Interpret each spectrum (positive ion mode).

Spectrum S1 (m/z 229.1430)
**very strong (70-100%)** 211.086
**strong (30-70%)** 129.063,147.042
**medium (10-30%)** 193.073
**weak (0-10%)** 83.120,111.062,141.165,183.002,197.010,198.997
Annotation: Tentative composition C12H21O4+. A better scan would help confirm this. Much of the strong signal is not assigned to this ion. Retention time: 938 s.

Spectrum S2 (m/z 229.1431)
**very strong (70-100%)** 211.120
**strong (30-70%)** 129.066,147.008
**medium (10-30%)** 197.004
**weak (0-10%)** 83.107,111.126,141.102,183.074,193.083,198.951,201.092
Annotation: Tentative composition C12H21O4+. A better scan would help confirm this. Much of the strong signal is not assigned to this ion. Retention time: 934 s.

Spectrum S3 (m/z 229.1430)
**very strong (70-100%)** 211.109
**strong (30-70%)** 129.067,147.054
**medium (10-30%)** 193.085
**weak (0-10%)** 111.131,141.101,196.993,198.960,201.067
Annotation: Tentative composition C12H21O4+. A better scan would help confirm this. Much of the strong signal is not assigned to this ion. Retention time: 926 s.

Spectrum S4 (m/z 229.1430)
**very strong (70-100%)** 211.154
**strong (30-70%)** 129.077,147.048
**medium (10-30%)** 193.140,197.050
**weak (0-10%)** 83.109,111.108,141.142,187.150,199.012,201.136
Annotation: Ion formula C12H21O4+; adduct and structure open. A better scan would help confirm this. Much of the strong signal is not assigned to this ion. Retention time: 928 s.

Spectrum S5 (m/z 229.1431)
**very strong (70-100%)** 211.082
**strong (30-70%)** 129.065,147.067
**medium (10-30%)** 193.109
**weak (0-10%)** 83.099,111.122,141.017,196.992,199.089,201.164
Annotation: Tentative composition C12H21O4+. A better scan would help confirm this. Much of the strong signal is not assigned to this ion. Retention time: 930 s.

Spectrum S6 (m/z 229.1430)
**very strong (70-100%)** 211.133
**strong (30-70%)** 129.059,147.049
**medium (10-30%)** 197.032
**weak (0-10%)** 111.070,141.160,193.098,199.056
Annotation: Ion C12H21O4+, likely [M+H]+ of C12H20O4; structure open. Retention time: 936 s.
Peak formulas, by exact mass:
211.133 = C12H19O3+ loss of H2O

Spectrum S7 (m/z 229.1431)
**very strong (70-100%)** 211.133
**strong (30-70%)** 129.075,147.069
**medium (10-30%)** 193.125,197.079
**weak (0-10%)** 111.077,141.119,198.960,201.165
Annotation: Tentative composition C12H21O4+. A better scan would help confirm this. Retention time: 935 s.

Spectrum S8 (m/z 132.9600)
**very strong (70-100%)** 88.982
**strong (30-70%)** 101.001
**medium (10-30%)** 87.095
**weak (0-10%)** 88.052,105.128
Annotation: Reads as inorganic or metal-containing ion. A better scan would help confirm this. Retention time: 929 s.

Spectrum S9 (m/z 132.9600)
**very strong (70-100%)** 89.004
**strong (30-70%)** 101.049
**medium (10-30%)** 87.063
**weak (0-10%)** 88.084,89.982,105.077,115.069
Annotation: Reads as inorganic or metal-containing ion. A better scan would help confirm this. Retention time: 928 s.

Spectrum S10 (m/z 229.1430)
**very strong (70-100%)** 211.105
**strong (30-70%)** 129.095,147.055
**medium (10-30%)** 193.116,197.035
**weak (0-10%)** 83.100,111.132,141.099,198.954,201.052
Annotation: Ion formula C12H21O4+; adduct and structure open. A better scan would help confirm this. Much of the strong signal is not assigned to this ion. Retention time: 929 s.

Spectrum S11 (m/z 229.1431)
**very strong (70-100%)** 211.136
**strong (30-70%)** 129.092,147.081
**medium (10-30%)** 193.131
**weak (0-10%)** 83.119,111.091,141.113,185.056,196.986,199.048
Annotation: Tentative composition C12H21O4+. A better scan would help confirm this. Retention time: 937 s.

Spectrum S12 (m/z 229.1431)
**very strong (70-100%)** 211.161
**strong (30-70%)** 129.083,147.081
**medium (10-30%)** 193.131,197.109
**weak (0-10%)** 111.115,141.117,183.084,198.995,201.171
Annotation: Tentative composition C12H21O4+. A better scan would help confirm this. Much of the strong signal is not assigned to this ion. Retention time: 931 s.

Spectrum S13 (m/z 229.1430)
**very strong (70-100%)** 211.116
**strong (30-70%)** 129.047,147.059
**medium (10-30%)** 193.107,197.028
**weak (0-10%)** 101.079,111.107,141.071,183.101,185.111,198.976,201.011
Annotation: Tentative composition C12H21O4+. A better scan would help confirm this. Much of the strong signal is not assigned to this ion. Retention time: 927 s.

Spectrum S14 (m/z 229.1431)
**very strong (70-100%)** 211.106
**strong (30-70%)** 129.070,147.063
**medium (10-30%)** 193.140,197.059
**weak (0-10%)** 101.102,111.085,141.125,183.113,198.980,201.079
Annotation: Ion formula C12H21O4+; adduct and structure open. A better scan would help confirm this. Much of the strong signal is not assigned to this ion. Retention time: 932 s.

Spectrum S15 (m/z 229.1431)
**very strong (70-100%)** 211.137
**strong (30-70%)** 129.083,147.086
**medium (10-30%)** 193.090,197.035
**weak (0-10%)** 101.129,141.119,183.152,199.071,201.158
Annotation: Ion C12H21O4+, likely [M+H]+ of C12H20O4; structure open. Much of the strong signal is not assigned to this ion. Retention time: 933 s.

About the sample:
Organism or sample type: Homo sapiens
MS platform: LTQ Orbitrap Velos (Thermo Scientific)
Run details: material: maternal plasma
Project: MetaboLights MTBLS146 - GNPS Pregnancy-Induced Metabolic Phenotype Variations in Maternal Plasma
Tags: Homo sapiens
